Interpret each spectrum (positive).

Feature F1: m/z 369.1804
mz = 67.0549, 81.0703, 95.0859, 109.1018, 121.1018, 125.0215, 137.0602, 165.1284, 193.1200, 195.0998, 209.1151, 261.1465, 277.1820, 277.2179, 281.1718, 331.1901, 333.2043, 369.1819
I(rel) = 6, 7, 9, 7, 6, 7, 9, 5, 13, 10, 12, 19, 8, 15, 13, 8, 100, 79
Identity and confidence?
Best ion formula, uncertain: C21H25N2O4+. Another ion of the same compound would help confirm this. Much of the strong signal is not assigned to this ion. Elutes at 609 s.

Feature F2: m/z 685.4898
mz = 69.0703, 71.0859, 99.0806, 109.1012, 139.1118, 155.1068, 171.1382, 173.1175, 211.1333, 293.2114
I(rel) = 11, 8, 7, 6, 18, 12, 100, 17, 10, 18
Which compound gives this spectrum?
Best ion formula, uncertain: C38H69O10+. Elutes at 600 s.
Peak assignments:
  69.0703 C5H9+
  71.0859 C5H11+
  99.0806 C6H11O+
  109.1012 C8H13+
  139.1118 C9H15O+
  155.1068 C9H15O2+
  171.1382 C10H19O2+
  173.1175 C9H17O3+
  211.1333 C12H19O3+
  293.2114 C18H29O3+

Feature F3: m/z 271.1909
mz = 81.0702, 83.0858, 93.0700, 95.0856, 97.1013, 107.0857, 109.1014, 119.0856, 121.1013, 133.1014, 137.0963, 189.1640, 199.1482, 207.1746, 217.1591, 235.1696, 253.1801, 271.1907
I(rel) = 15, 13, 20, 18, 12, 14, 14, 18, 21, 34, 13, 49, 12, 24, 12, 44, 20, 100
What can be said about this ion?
C15H27O4+; most likely C15H26O4 as [M+H]+. No structure assigned. Likely class: Fatty Acyls. Elutes at 595 s.
Peak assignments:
  81.0702 C6H9+
  83.0858 C6H11+
  93.0700 C7H9+
  95.0856 C7H11+
  97.1013 C7H13+
  107.0857 C8H11+
  109.1014 C8H13+
  119.0856 C9H11+
  137.0963 C9H13O+
  189.1640 C14H21+ (loss of CH6O4)
  199.1482 C15H19+ (loss of H8O4)
  207.1746 C14H23O+ (loss of CH2O2 + H2O)
  217.1591 C15H21O+ (loss of 3 H2O)
  235.1696 C15H23O2+ (loss of 2 H2O)
  253.1801 C15H25O3+ (loss of H2O)
  271.1907 C15H27O4+ (precursor)

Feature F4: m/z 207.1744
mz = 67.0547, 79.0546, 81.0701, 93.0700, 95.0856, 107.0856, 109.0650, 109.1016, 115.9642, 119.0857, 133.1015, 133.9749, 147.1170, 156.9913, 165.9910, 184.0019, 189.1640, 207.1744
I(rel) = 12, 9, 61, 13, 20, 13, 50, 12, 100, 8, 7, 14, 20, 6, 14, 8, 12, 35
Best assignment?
The ion is C14H23O+. Elutes at 617 s.
Chance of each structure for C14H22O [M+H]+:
  tetradeca-3,5,7-trien-2-one, CCCCCCC=CC=CC=CC(C)=O: 0.13
  other: 0.87
Peak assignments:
  67.0547 C5H7+
  79.0546 C6H7+
  81.0701 C6H9+
  93.0700 C7H9+
  95.0856 C7H11+
  107.0856 C8H11+
  109.0650 C7H9O+ (loss of C7H14)
  109.1016 C8H13+ (loss of C6H10O)
  119.0857 C9H11+ (loss of C5H12O)
  147.1170 C11H15+ (loss of C3H8O)
  189.1640 C14H21+ (loss of H2O)
  207.1744 C14H23O+ (precursor)

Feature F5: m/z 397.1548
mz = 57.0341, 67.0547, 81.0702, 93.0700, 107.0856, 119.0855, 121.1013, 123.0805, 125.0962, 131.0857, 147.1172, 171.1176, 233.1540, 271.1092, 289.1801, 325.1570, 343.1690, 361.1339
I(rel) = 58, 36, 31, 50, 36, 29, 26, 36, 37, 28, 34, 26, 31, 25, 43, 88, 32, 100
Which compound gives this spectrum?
Neutral losses: 2 H2O to 361.1339. Low-mass fragments fit 171.1176 C13H15+, 147.1172 C11H15+, 131.0857 C10H11+, 125.0962 C8H13O+, 123.0805 C8H11O+, 119.0855 C9H11+, 107.0856 C8H11+, 93.0700 C7H9+, 81.0702 C6H9+, 67.0547 C5H7+, 57.0341 C3H5O+. Elutes at 604 s.

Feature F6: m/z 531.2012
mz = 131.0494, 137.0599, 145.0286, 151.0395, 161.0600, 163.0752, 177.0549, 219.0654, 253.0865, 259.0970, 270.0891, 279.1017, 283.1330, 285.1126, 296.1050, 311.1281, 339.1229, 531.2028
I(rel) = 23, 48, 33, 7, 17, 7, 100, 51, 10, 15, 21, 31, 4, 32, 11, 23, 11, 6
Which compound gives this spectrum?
Ranked ion formulas (unconfirmed): C31H31O8+ (98% of fragment height); C23H35N2O10S+ (100% of fragment height). If C31H31O8+: assigned ions: 339.1229 C20H19O5+, 311.1281 C19H19O4+, 285.1126 C17H17O4+, 283.1330 C18H19O3+, 279.1017 C18H15O3+, 259.0970 C15H15O4+, 253.0865 C16H13O3+, 219.0654 C12H11O4+, 177.0549 C10H9O3+, 163.0752 C10H11O2+, 161.0600 C10H9O2+, 151.0395 C8H7O3+, 145.0286 C9H5O2+, 137.0599 C8H9O2+, 131.0494 C9H7O+. Elutes at 605 s.

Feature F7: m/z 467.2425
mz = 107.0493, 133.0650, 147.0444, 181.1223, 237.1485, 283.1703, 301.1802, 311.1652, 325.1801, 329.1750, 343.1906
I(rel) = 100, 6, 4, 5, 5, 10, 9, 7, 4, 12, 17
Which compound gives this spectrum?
Ranked ion formulas (unconfirmed): C28H35O6+ (100% of fragment height). If C28H35O6+: peaks explained: 343.1906 C21H27O4+, 329.1750 C20H25O4+, 325.1801 C21H25O3+, 311.1652 C20H23O3+, 301.1802 C19H25O3+, 283.1703 C19H23O2+, 237.1485 C14H21O3+, 181.1223 C11H17O2+, 147.0444 C9H7O2+, 133.0650 C9H9O+, 107.0493 C7H7O+. Elutes at 600 s.

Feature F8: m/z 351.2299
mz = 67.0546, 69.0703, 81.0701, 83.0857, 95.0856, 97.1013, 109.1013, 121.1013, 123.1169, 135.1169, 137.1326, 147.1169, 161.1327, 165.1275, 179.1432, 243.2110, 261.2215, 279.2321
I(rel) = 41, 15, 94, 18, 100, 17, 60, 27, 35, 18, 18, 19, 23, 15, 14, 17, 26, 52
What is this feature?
Low-mass fragments fit 165.1275 C11H17O+, 161.1327 C12H17+, 147.1169 C11H15+, 137.1326 C10H17+, 123.1169 C9H15+, 109.1013 C8H13+, 97.1013 C7H13+, 95.0856 C7H11+, 83.0857 C6H11+, 81.0701 C6H9+, 69.0703 C5H9+, 67.0546 C5H7+. Ranked ion formulas (unconfirmed): C17H36O5P+ (85% of fragment height); C22H32NaO2+ (100% of fragment height). Elutes at 600 s.

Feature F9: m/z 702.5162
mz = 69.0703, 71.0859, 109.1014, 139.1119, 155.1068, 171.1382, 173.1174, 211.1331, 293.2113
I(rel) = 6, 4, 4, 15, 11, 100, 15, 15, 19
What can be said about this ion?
Tentatively the lipid FA 18:2;O3 methyl ester (C19H34O5, [2M+NH4]+). Another ion of the same compound would help confirm this. Elutes at 600 s.
Peak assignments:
  69.0703 C5H9+
  71.0859 C5H11+
  109.1014 C8H13+
  139.1119 C9H15O+
  155.1068 C9H15O2+
  171.1382 C10H19O2+
  173.1174 C9H17O3+
  211.1331 C12H19O3+
  293.2113 C18H29O3+

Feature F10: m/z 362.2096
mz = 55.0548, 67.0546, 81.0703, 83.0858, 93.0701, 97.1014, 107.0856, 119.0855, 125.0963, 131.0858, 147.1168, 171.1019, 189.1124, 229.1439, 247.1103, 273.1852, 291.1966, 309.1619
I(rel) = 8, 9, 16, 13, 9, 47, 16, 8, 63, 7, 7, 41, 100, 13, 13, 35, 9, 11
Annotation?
Ranked ion formulas (unconfirmed): C17H33NO5P+ (100% of fragment height). Top candidate: [M+H]+ of C17H32NO5P. If C17H33NO5P+: main product ions: 309.1619 C17H26O3P+, 247.1103 C11H20O4P+, 147.1168 C11H15+, 131.0858 C10H11+, 125.0963 C8H13O+, 119.0855 C9H11+, 107.0856 C8H11+, 97.1014 C7H13+, 93.0701 C7H9+, 83.0858 C6H11+, 81.0703 C6H9+, 67.0546 C5H7+, 55.0548 C4H7+. Elutes at 617 s.

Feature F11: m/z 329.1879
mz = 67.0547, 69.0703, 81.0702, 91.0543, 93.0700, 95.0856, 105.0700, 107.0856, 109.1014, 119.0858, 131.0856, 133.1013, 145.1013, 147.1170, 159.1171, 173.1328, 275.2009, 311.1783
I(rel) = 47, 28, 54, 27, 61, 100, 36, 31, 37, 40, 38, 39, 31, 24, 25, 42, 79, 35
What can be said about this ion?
Neutral losses: H2O to 311.1783. Low-mass fragments fit 173.1328 C13H17+, 159.1171 C12H15+, 147.1170 C11H15+, 145.1013 C11H13+, 131.0856 C10H11+, 119.0858 C9H11+, 109.1014 C8H13+, 107.0856 C8H11+, 105.0700 C8H9+, 95.0856 C7H11+, 93.0700 C7H9+, 91.0543 C7H7+, 81.0702 C6H9+, 69.0703 C5H9+, 67.0547 C5H7+. Possible markers: 91.0543 (benzyl or tropylium). Elutes at 609 s.

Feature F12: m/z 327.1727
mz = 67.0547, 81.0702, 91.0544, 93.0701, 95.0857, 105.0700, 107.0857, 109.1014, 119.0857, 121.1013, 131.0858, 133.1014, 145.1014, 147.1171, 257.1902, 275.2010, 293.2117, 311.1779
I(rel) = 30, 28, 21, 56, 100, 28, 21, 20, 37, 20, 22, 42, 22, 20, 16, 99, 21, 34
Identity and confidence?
Best ion formula, uncertain: C18H28ClO3+. This scan alone may not settle the call. Elutes at 619 s.
Peak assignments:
  67.0547 C5H7+
  81.0702 C6H9+
  91.0544 C7H7+
  93.0701 C7H9+
  95.0857 C7H11+
  105.0700 C8H9+
  107.0857 C8H11+
  109.1014 C8H13+
  119.0857 C9H11+
  131.0858 C10H11+
  145.1014 C11H13+
  147.1171 C11H15+
  257.1902 C18H25O+ (loss of H3ClO2)
  275.2010 C18H27O2+ (loss of HClO)

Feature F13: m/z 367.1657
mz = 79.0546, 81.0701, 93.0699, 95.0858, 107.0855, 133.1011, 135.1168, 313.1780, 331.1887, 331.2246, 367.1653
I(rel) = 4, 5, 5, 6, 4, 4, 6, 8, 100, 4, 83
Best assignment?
C18H29ClNaO4+; most likely C18H29ClO4 as [M+Na]+. No structure assigned. This scan alone may not settle the call. Elutes at 613 s.
Peak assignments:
  79.0546 C6H7+
  81.0701 C6H9+
  93.0699 C7H9+
  95.0858 C7H11+
  107.0855 C8H11+
  331.1887 C18H28NaO4+ (loss of HCl)
  367.1653 C18H29ClNaO4+ (precursor)

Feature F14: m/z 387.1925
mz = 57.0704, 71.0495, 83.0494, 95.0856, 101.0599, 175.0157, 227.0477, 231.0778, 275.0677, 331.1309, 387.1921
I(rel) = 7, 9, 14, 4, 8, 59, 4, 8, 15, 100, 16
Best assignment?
Best ion formula, uncertain: C21H27N2O5+. Elutes at 612 s.

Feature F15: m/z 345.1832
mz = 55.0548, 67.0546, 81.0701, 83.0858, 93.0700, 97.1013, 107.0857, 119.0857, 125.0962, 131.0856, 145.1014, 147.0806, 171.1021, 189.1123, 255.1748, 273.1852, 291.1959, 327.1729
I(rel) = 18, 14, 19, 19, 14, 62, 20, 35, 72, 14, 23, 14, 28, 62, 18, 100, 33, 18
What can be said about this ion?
Neutral losses: H2O to 327.1729. Low-mass fragments fit 171.1021 C9H15O3+, 145.1014 C11H13+, 131.0856 C10H11+, 125.0962 C8H13O+, 119.0857 C9H11+, 107.0857 C8H11+, 97.1013 C7H13+, 93.0700 C7H9+, 83.0858 C6H11+, 81.0701 C6H9+, 67.0546 C5H7+, 55.0548 C4H7+. Ranked ion formulas (unconfirmed): C18H30ClO4+ (100% of fragment height). Elutes at 616 s.

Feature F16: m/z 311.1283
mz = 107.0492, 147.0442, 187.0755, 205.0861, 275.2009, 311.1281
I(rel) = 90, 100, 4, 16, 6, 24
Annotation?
C19H19O4+; most likely C19H18O4 as [M+H]+. No structure assigned. Elutes at 594 s.
Chance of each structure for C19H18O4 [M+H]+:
  5-hydroxy-1,7-bis(4-hydroxyphenyl)hepta-4,6-dien-3-one, O=C(C=C(O)C=Cc1ccc(O)cc1)CCc1ccc(O)cc1: 0.42
  other: 0.58
Peak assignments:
  107.0492 C7H7O+
  147.0442 C9H7O2+
  187.0755 C12H11O2+
  205.0861 C12H13O3+
  311.1281 C19H19O4+ (precursor)

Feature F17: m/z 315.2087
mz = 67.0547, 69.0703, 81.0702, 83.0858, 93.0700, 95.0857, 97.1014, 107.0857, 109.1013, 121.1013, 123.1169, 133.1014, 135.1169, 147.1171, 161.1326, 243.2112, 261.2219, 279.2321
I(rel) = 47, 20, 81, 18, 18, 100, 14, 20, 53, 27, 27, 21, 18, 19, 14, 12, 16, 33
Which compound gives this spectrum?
Neutral losses: HCl to 279.2321. Low-mass fragments fit 161.1326 C12H17+, 147.1171 C11H15+, 123.1169 C9H15+, 109.1013 C8H13+, 107.0857 C8H11+, 97.1014 C7H13+, 95.0857 C7H11+, 93.0700 C7H9+, 83.0858 C6H11+, 81.0702 C6H9+, 69.0703 C5H9+, 67.0547 C5H7+. Elutes at 601 s.

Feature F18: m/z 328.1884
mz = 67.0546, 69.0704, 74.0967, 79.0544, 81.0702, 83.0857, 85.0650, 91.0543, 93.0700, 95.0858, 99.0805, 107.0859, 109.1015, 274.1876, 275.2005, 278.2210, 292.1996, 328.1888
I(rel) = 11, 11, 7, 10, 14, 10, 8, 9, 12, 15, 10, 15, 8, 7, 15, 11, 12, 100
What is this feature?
Best ion formula, uncertain: C18H27NNaO3+. Elutes at 606 s.
Peak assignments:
  67.0546 C5H7+
  69.0704 C5H9+
  74.0967 C4H12N+
  79.0544 C6H7+
  81.0702 C6H9+
  83.0857 C6H11+
  85.0650 C5H9O+
  91.0543 C7H7+
  93.0700 C7H9+
  95.0858 C7H11+
  99.0805 C6H11O+
  107.0859 C8H11+
  109.1015 C8H13+
  275.2005 C18H27O2+ (loss of NNaO)
  328.1888 C18H27NNaO3+ (precursor)

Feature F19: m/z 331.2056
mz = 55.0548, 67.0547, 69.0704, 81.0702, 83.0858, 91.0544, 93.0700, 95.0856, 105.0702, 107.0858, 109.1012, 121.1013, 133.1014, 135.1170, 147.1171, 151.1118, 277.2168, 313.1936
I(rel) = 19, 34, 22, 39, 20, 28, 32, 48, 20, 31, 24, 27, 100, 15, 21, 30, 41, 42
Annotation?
Low-mass fragments fit 151.1118 C10H15O+, 147.1171 C11H15+, 109.1012 C8H13+, 107.0858 C8H11+, 105.0702 C8H9+, 95.0856 C7H11+, 93.0700 C7H9+, 91.0544 C7H7+, 83.0858 C6H11+, 81.0702 C6H9+, 69.0704 C5H9+, 67.0547 C5H7+, 55.0548 C4H7+. Possible markers: 91.0544 (benzyl or tropylium). Elutes at 599 s.

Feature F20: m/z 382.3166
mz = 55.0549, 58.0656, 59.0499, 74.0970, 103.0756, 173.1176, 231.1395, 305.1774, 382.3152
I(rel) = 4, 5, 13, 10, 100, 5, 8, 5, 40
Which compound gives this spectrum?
Best ion formula, uncertain: C19H44NO6+. Elutes at 620 s.
Chance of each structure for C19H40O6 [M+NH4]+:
  CCCCCCCCOCCOCCOCCOCCOCCOC: 0.40
  other: 0.60
Peak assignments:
  55.0549 C4H7+
  59.0499 C3H7O+
  103.0756 C5H11O2+
  173.1176 C9H17O3+
  382.3152 C19H44NO6+ (precursor)

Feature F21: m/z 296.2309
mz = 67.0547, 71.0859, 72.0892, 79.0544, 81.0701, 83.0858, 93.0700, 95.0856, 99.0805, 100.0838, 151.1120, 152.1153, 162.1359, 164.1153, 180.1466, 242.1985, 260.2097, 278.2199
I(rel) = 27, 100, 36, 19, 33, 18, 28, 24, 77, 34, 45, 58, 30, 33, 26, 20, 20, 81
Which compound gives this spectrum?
Tentatively the lipid FA 18:3;O (C18H30O3, [M+H]+). The selected precursor is its M+1 isotope peak. Elutes at 601 s.

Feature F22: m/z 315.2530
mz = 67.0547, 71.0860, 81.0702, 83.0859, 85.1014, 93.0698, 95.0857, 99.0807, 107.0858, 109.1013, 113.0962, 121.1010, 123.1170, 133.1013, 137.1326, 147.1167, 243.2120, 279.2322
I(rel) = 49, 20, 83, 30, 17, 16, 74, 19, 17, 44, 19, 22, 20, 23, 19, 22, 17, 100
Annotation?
C18H35O4+; most likely C18H34O4 as [M+H]+. No structure assigned. Likely class: Fatty Acyls. Elutes at 609 s.
Peak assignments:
  67.0547 C5H7+
  71.0860 C5H11+
  81.0702 C6H9+
  83.0859 C6H11+
  85.1014 C6H13+
  93.0698 C7H9+
  95.0857 C7H11+
  99.0807 C6H11O+
  107.0858 C8H11+
  109.1013 C8H13+
  113.0962 C7H13O+
  123.1170 C9H15+
  137.1326 C10H17+
  147.1167 C11H15+
  243.2120 C18H27+ (loss of H8O4)
  279.2322 C18H31O2+ (loss of 2 H2O)

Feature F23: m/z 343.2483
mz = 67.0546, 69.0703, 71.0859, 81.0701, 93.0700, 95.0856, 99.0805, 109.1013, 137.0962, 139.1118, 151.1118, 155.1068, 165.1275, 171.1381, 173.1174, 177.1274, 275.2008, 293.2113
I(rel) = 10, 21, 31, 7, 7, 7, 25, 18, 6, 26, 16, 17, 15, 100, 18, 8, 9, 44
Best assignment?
Tentatively the lipid FA 18:2;O3 methyl ester (C19H34O5, [M+H]+). Elutes at 599 s.
Peak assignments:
  67.0546 C5H7+
  69.0703 C5H9+
  71.0859 C5H11+
  81.0701 C6H9+
  93.0700 C7H9+
  95.0856 C7H11+
  99.0805 C6H11O+
  109.1013 C8H13+
  137.0962 C9H13O+
  139.1118 C9H15O+
  151.1118 C10H15O+
  155.1068 C9H15O2+
  165.1275 C11H17O+
  171.1381 C10H19O2+
  173.1174 C9H17O3+
  177.1274 C12H17O+
  275.2008 C18H27O2+ (loss of CH8O3)
  293.2113 C18H29O3+ (loss of CH6O2)

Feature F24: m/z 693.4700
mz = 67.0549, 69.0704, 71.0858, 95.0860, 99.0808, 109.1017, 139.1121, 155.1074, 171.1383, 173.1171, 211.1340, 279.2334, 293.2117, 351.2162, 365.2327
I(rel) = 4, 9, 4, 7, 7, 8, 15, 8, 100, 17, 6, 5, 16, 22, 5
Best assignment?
Low-mass fragments fit 171.1383 C10H19O2+, 155.1074 C9H15O2+, 139.1121 C9H15O+, 109.1017 C8H13+, 99.0808 C6H11O+, 95.0860 C7H11+, 69.0704 C5H9+. Elutes at 601 s.

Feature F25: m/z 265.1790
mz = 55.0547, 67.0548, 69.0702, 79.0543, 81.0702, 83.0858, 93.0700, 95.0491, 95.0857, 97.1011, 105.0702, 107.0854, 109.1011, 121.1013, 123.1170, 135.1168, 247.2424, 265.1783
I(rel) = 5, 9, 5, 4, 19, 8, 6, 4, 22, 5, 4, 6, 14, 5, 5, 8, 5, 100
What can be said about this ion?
Best ion formula, uncertain: C14H26NaO3+. Elutes at 617 s.
Peak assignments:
  55.0547 C4H7+
  67.0548 C5H7+
  69.0702 C5H9+
  79.0543 C6H7+
  81.0702 C6H9+
  83.0858 C6H11+
  93.0700 C7H9+
  95.0491 C6H7O+
  95.0857 C7H11+
  97.1011 C7H13+
  105.0702 C8H9+
  107.0854 C8H11+
  109.1011 C8H13+
  123.1170 C9H15+
  265.1783 C14H26NaO3+ (precursor)

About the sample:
Acquired on: Q Exactive
This injection: method: reverse phase C18, positive ESI, Q Exactive; material: Pickles; extract: methanol-water 1:1
Project: Burger ingredients common human diet
Tags: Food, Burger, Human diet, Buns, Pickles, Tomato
